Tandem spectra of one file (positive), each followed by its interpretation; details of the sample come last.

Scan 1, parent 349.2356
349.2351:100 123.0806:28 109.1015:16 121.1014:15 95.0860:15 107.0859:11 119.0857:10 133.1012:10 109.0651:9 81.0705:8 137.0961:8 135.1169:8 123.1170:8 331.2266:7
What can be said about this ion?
Precursor loses H2O to 331.2266. By mass alone: 135.1169 C10H15+, 123.1170 C9H15+, 119.0857 C9H11+, 109.1015 C8H13+, 109.0651 C7H9O+, 107.0859 C8H11+, 95.0860 C7H11+, 81.0705 C6H9+. No formula scored well. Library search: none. Observed at 10.2 min.

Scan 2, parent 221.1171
161.0960:100(C11H13O+ loss of C2H4O2) 165.0546:72(C9H9O3+ loss of C4H8) 221.1171:69(C13H17O3+ (precursor)) 179.1066:58(C11H15O2+ loss of C2H2O) 175.1117:26(C12H15O+ loss of CH2O2) 123.0806:23 203.1066:23(C13H15O2+ loss of H2O) 137.0597:17(C8H9O2+ loss of C5H8O) 121.1014:16 95.0860:16(C7H11+) 163.1117:15(C11H15O+ loss of C2H2O2) 133.1012:15 109.1015:13(C8H13+) 119.0857:13(C9H11+)
Which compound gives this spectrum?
C13H17O3+; most likely C13H16O3 as [M+H]+. No structure assigned. Observed at 10.3 min.
Candidates for C13H16O3 [M+H]+, with the chance of each: 29% CC(=O)C=CC12OC1(C)C=CC(=O)C2(C)C | 5% 7-tert-butyl-1-oxaspiro[4.5]deca-6,9-diene-2,8-dione, CC(C)(C)C1=CC2(C=CC1=O)CCC(=O)O2 | 66% none of these

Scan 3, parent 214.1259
102.0013:100(C3H4NOS+) 214.1260:49(C11H20NOS+ (precursor))
What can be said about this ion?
[M+H]+ of C11H19NOS, probably Octhilinone, CCCCCCCCn1sccc1=O. A better scan would help confirm this. Observed at 9.5 min.
Candidates for C11H19NOS [M+H]+, with the chance of each: 80% Octhilinone, CCCCCCCCn1sccc1=O | 5% 2-octoxy-1,3-thiazole, CCCCCCCCOc1nccs1 | 15% none of these

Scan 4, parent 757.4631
757.4642:100(C42H65N2O10+ (precursor)) 697.4425:33(C40H61N2O8+ loss of C2H4O2) 679.4333:15(C40H59N2O7+ loss of C2H6O3) 739.4521:11 661.4202:5(C37H59NO9+•) 248.2001:3 112.1126:3(C7H14N+) 93.0703:2(C7H9+) 123.0809:2 98.0971:2(C6H12N+) 95.0862:2(C7H11+) 95.0499:2(C6H7O+) 97.0654:2(C6H9O+) 105.0706:2(C8H9+)
Annotation?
C42H65N2O10+; most likely C42H64N2O10 as [M+H]+. No structure assigned. Observed at 9.5 min.

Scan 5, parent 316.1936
169.1046:100(C10H17S+) 215.1100:95(C11H19O2S+) 232.1366:49(C11H22NO2S+ loss of C5H8O) 186.1311:26(C10H20NS+) 267.1954:23(C16H27O3+ loss of H3NS) 95.0860:22(C7H11+) 109.1015:22(C8H13+) 123.1170:20(C9H15+) 135.1169:19(C10H15+) 203.1795:15(C15H23+) 281.2108:15 249.1849:15(C16H25O2+ loss of H5NOS) 81.0705:14(C6H9+) 263.2004:14
Best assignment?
C16H30NO3S+; most likely C16H29NO3S as [M+H]+. No structure assigned. Observed at 9.8 min.

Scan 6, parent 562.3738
104.1074:100(C5H14NO+) 562.3739:59(C32H52NO7+ (precursor)) 132.1020:23(C6H14NO2+) 178.1074:6(C7H16NO4+) 86.0970:4(C5H12N+)
What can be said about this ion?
Ion formula probably C32H52NO7+. Class: Glycerolipids. Observed at 10.1 min.

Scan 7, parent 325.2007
209.1171:100(C12H17O3+) 237.1119:91(C13H17O4+ loss of C5H12O) 109.1015:78(C8H13+) 95.0860:70(C7H11+) 121.1013:52 123.1169:45(C9H15+) 123.0806:40 307.2272:39 107.0858:36(C8H11+) 81.0705:35(C6H9+) 289.2159:35 135.1169:27(C10H15+) 279.2317:27 111.0443:24(C6H7O2+)
Annotation?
C18H29O5+; most likely C18H28O5 as [M+H]+. No structure assigned. Observed at 10.0 min.

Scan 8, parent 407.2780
407.2800:100(C22H40NaO5+ (precursor)) 123.0806:71 109.1015:39(C8H13+) 121.1014:32 95.0860:31(C7H11+) 389.2679:25(C22H38NaO4+ loss of H2O) 109.0651:24(C7H9O+) 107.0859:23(C8H11+) 137.0961:21 133.1011:19 97.0653:19(C6H9O+) 81.0705:18(C6H9+) 119.0858:18(C9H11+) 135.1168:18(C10H15+)
Which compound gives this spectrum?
Ion formula probably C22H40NaO5+. This ion alone may not settle the call. Observed at 10.2 min.

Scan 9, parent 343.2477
109.1015:100(C8H13+) 95.0860:65(C7H11+) 279.2318:57(C18H31O2+ loss of CH2O2 + H2O) 121.1014:54 97.1016:46(C7H13+) 123.1170:45(C9H15+) 107.0859:43(C8H11+) 125.0963:41(C8H13O+) 83.0861:37(C6H11+) 111.0444:34(C6H7O2+) 81.0705:34(C6H9+) 143.1067:33(C8H15O2+) 149.1325:31(C11H17+) 135.1169:28(C10H15+)
What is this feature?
C19H35O5+; most likely C19H34O5 as [M+H]+. No structure assigned. Observed at 9.6 min.
Candidates for C19H34O5 [M+H]+, with the chance of each: 14% 2,2,14,14-tetramethyl-8-oxopentadecanedioic acid, CC(C)(CCCCCC(=O)CCCCCC(C)(C)C(=O)O)C(=O)O | 86% none of these

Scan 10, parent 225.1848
149.1324:100(C11H17+ loss of C3H8O2) 109.1014:32(C8H13+) 107.0858:23(C8H11+) 119.0857:18(C9H11+) 95.0860:18(C7H11+) 189.1636:14(C14H21+ loss of 2 H2O) 121.1013:13 85.0653:12(C5H9O+) 147.1168:11(C11H15+ loss of C3H10O2) 123.1169:11(C9H15+) 133.1012:10 81.0705:9(C6H9+) 93.0703:8(C7H9+) 83.0861:7(C6H11+)
What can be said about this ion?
C14H25O2+; most likely C14H24O2 as [M+H]+. No structure assigned. Observed at 9.4 min.

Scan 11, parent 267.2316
109.1014:100(C8H13+) 95.0859:42(C7H11+) 123.1169:41(C9H15+) 135.1168:39(C10H15+) 107.0858:36(C8H11+) 121.1013:31 85.0653:19(C5H9O+) 191.1793:18(C14H23+ loss of C3H8O2) 81.0704:17(C6H9+) 83.0861:16(C6H11+) 231.2104:15 119.0857:14(C9H11+) 133.1012:14 123.0806:13
What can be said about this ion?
C17H31O2+; most likely C17H30O2 as [M+H]+. No structure assigned. Observed at 9.5 min.

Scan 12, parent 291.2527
89.0603:100 123.0807:57 109.1015:54(C8H13+) 95.0860:51(C7H11+) 121.1014:48 151.0966:39(C6H15O4+) 107.0859:38(C8H11+) 135.1169:28(C10H15+) 119.0858:27(C9H11+) 85.1018:27(C6H13+) 109.0652:26(C7H9O+) 123.1171:26(C9H15+) 81.0705:25(C6H9+) 137.0962:23
Identity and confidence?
C16H35O4+; most likely C16H34O4 as [M+H]+. No structure assigned. Class: Organooxygen compounds. A better scan would help confirm this. Observed at 10.3 min.
Candidates for C16H34O4 [M+H]+, with the chance of each: 30% 2-[2-(2-decoxyethoxy)ethoxy]ethanol, CCCCCCCCCCOCCOCCOCCO | 13% 2-[2-[2-(8-methylnonoxy)ethoxy]ethoxy]ethanol, CC(C)CCCCCCCOCCOCCOCCO | 5% 2-[2-[2-(7-methylnonoxy)ethoxy]ethoxy]ethanol, CCC(C)CCCCCCOCCOCCOCCO | 4% 2-[2-[2-(3-methylnonoxy)ethoxy]ethoxy]ethanol, CCCCCCC(C)CCOCCOCCOCCO | 48% none of these

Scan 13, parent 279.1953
149.0233:100 109.1015:30(C8H13+) 279.1951:23(C17H27O3+ (precursor)) 123.0806:23 95.0860:23(C7H11+) 123.1170:20(C9H15+) 121.1014:15 107.0859:14(C8H11+) 81.0705:13(C6H9+) 163.1117:13(C11H15O+) 261.1846:9 135.1169:9(C10H15+) 119.0858:8(C9H11+) 145.1011:8(C11H13+)
Best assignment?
The ion is C17H27O3+. Observed at 10.1 min.

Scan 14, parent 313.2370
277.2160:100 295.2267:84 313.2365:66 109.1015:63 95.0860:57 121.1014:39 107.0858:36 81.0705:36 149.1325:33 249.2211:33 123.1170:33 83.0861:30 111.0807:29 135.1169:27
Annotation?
Precursor loses H2O to 295.2267, 2 H2O to 277.2160, CH2O2 + H2O to 249.2211. By mass alone: 149.1325 C11H17+, 135.1169 C10H15+, 123.1170 C9H15+, 111.0807 C7H11O+, 109.1015 C8H13+, 107.0858 C8H11+, 95.0860 C7H11+, 83.0861 C6H11+, 81.0705 C6H9+. No formula scored well. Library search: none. Observed at 10.0 min.

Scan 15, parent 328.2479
158.1176:100(C8H16NO2+) 176.1282:41(C8H18NO3+) 328.2484:31(C18H34NO4+ (precursor)) 140.1070:28(C8H14NO+) 310.2377:12(C18H32NO3+ loss of H2O) 123.0806:12 95.0860:10(C7H11+) 97.0652:7(C6H9O+) 139.0753:7(C8H11O2+) 81.0704:7(C6H9+) 111.0808:6(C7H11O+) 107.0859:6(C8H11+) 293.2112:6(C18H29O3+ loss of H2O + NH3) 141.0910:6(C8H13O2+)
Annotation?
Likely CC(C)CC1NC(=O)CCCCCCCC(C)OC(=O)CC1O or a close isomer (C18H33NO4, [M+H]+). Observed at 9.1 min.

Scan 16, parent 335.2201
335.2192:100(C18H32NaO4+ (precursor)) 317.2092:23(C18H30NaO3+ loss of H2O) 123.0806:22 247.2033:18(C15H28NaO+ loss of C3H4O3) 109.1015:13(C8H13+) 95.0860:11(C7H11+) 107.0859:10(C8H11+) 121.1014:9 119.0858:7(C9H11+) 137.0961:7 133.1013:7 139.0753:7(C8H11O2+) 159.1169:6(C12H15+) 273.2184:6
What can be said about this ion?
C18H32NaO4+; most likely C18H32O4 as [M+Na]+. No structure assigned. Observed at 9.6 min.

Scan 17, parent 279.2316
247.1691:100 109.1014:33(C8H13+) 251.1428:28 201.1637:27(C15H21+ loss of C3H10O2) 145.1011:26(C11H13+) 95.0860:24(C7H11+) 159.1168:24 121.1013:19 123.1169:17(C9H15+) 107.0858:17(C8H11+) 123.0806:14 191.1066:13 81.0704:12(C6H9+) 279.2314:12(C18H31O2+ (precursor))
Best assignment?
The ion is C18H31O2+. Observed at 10.3 min.

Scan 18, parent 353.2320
123.0806:100 109.1015:51(C8H13+) 95.0860:43(C7H11+) 121.1013:40 97.0652:38(C6H9O+) 99.0445:29(C5H7O2+) 107.0858:24(C8H11+) 123.1169:24(C9H15+) 137.0961:22 119.0857:20(C9H11+) 81.0705:17(C6H9+) 135.1168:17(C10H15+) 149.1324:16(C11H17+) 133.1012:15
What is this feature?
C20H33O5+; most likely C20H32O5 as [M+H]+. No structure assigned. Observed at 10.2 min.

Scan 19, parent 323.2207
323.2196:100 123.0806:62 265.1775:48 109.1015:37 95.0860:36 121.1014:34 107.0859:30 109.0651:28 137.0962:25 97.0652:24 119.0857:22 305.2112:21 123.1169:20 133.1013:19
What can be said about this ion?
Precursor loses H2O to 305.2112. By mass alone: 123.1169 C9H15+, 119.0857 C9H11+, 109.1015 C8H13+, 109.0651 C7H9O+, 107.0859 C8H11+, 97.0652 C6H9O+, 95.0860 C7H11+. No formula scored well. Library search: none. Observed at 9.1 min.

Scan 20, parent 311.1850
209.1172:100(C12H17O3+) 237.1120:78(C13H17O4+ loss of C4H10O) 123.0806:25 109.1015:17(C8H13+) 95.0860:14(C7H11+) 111.0807:13(C7H11O+) 255.1224:13 107.0859:13(C8H11+) 97.0653:13(C6H9O+) 121.1014:13 137.0961:10 153.0546:9(C8H9O3+) 99.0445:9(C5H7O2+) 293.1737:9
What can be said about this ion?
C17H27O5+; most likely C17H26O5 as [M+H]+. No structure assigned. A better scan would help confirm this. Observed at 9.1 min.

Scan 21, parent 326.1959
111.0807:100(C7H11O+) 207.1015:35(C12H15O3+) 179.1066:18(C11H15O2+) 95.0860:14(C7H11+) 123.0806:11 97.0652:10(C6H9O+) 326.1974:10(C17H28NO5+ (precursor)) 225.1120:10(C12H17O4+) 137.0961:10 121.1014:10 107.0858:10(C8H11+) 109.1015:9(C8H13+) 119.0858:9(C9H11+) 123.1170:8(C9H15+)
Best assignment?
C17H28NO5+; most likely C17H24O5 as [M+NH4]+. No structure assigned. Observed at 9.7 min.

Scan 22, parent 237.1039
201.1274:100(C14H17O+ loss of HCl) 237.1045:37(C14H18ClO+ (precursor)) 186.1039:31 121.1014:18 159.1168:16(C12H15+ loss of C2H3ClO) 95.0860:16(C7H11+) 109.1015:15(C8H13+) 183.1168:13(C14H15+ loss of H3ClO) 123.0806:13 107.0859:13(C8H11+) 119.0858:12(C9H11+) 161.1324:11(C12H17+ loss of C2HClO) 137.0962:9 179.1067:8
Which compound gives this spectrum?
Ion formula probably C14H18ClO+. Observed at 9.9 min.

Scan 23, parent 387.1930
331.1305:100(C17H19N2O5+ loss of C4H8) 175.0156:67 275.0679:15(C13H11N2O5+) 83.0498:15(C5H7O+) 123.0807:10 109.1016:10(C8H13+) 231.0785:10 95.0861:9(C7H11+) 101.0602:8(C5H9O2+) 121.1015:8 97.0653:8(C6H9O+) 115.0869:8(C5H11N2O+) 107.0860:7(C8H11+) 137.0962:5
What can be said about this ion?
Ion formula probably C21H27N2O5+. Observed at 9.5 min.

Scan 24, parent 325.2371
209.1172:100(C12H17O3+) 237.1119:87 109.1015:41(C8H13+) 95.0860:39(C7H11+) 121.1014:32 307.2267:30 123.0806:27 107.0859:24(C8H11+) 111.0443:23(C6H7O2+) 289.2158:23 279.2317:21 123.1170:21(C9H15+) 83.0861:17(C6H11+) 81.0705:17(C6H9+)
What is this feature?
C19H33O4+; most likely C19H32O4 as [M+H]+. No structure assigned. Observed at 10.0 min.

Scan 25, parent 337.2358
337.2347:100(C18H34NaO4+ (precursor)) 279.1931:43(C15H28NaO3+ loss of C3H6O) 123.0807:41 109.1016:23(C8H13+) 121.1014:19 95.0861:19(C7H11+) 107.0859:17(C8H11+) 119.0858:12(C9H11+) 137.0963:12 109.0652:12(C7H9O+) 319.2264:12(C18H32NaO3+ loss of H2O) 123.1170:11(C9H15+) 97.0653:11(C6H9O+) 133.1013:10
Best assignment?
Ion formula probably C18H34NaO4+. This ion alone may not settle the call. Observed at 9.5 min.

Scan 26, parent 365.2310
365.2305:100(C19H34NaO5+ (precursor)) 123.0806:48 347.2206:33(C19H32NaO4+ loss of H2O) 277.2136:25 109.1015:24(C8H13+) 95.0860:21(C7H11+) 121.1014:19 119.0858:18(C9H11+) 107.0859:18(C8H11+) 109.0651:17(C7H9O+) 137.0962:14 133.1013:14 97.0652:13(C6H9O+) 159.1168:12(C12H15+)
Which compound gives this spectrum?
Ion formula probably C19H34NaO5+. Observed at 9.5 min.
Candidates for C19H34O5 [M+Na]+, with the chance of each: 18% CCC1OC(=O)CC(O)C(C)C(O)C(C)CCC(=O)C(C)CC1C | 8% CC1CCCC(O)CCCOC(=O)CC(O)C(C)(C)C(=O)C(C)C1 | 3% CC1CCCOC(=O)CC(O)C(C)C(=O)C(C)C(O)C(C)CCC1 | 71% none of these

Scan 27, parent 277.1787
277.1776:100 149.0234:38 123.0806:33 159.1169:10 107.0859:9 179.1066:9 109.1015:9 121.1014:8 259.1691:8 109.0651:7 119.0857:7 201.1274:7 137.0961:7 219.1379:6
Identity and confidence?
Precursor loses H2O to 259.1691. By mass alone: 159.1169 C12H15+, 149.0234 C8H5O3+, 119.0857 C9H11+, 109.1015 C8H13+, 109.0651 C7H9O+, 107.0859 C8H11+. No formula scored well. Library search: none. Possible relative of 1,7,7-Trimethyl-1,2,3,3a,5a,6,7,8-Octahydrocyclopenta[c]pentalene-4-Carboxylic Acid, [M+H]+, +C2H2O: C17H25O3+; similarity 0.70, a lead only. Observed at 9.2 min.

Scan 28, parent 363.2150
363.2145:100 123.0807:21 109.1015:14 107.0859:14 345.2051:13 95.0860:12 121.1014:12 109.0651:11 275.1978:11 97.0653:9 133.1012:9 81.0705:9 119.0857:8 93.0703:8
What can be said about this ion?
Precursor loses H2O to 345.2051. By mass alone: 119.0857 C9H11+, 109.1015 C8H13+, 109.0651 C7H9O+, 107.0859 C8H11+, 97.0653 C6H9O+, 95.0860 C7H11+, 93.0703 C7H9+, 81.0705 C6H9+. No formula scored well. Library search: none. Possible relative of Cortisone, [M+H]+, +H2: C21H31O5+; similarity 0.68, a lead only. Observed at 9.3 min.

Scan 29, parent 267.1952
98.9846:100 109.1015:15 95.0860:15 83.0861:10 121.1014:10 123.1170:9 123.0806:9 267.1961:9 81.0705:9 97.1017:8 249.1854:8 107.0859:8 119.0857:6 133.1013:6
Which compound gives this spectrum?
The ion is C16H27O3+. Much of the strong signal is not assigned to this ion. Observed at 10.1 min.

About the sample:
Source given for the study: environmental samples
MS platform: Q Exactive
Sample metadata: extract: PPL solid-phase extraction; material: seawater dissolved organic matter; method: positive mode
Study: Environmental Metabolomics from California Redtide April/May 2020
